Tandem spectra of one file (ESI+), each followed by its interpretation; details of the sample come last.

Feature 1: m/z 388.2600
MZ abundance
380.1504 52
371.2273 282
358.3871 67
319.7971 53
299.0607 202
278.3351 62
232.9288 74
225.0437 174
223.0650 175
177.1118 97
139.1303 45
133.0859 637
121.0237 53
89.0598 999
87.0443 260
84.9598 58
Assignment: Unassigned. Observed at 0.2 min.

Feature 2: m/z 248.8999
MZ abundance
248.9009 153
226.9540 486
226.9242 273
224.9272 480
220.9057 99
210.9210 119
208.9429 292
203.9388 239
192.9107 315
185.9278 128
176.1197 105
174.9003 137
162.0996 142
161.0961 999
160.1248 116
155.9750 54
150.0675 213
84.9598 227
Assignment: Reads as inorganic or metal-containing ion. Observed at 0.5 min.

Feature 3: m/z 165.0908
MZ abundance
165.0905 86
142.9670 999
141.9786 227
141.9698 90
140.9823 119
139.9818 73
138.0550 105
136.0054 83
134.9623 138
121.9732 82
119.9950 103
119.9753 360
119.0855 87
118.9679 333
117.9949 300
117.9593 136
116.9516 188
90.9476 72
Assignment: Ion C10H13O2+, likely [M+H]+ of C10H12O2; structure open. Some main peaks are unassigned, so the spectrum may be mixed. Observed at 0.1 min.

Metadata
Acquired on: Q Exactive
Study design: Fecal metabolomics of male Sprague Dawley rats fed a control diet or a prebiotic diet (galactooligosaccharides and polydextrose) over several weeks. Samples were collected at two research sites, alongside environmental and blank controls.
This injection: run type: blank
Data set: ONR RatStudy
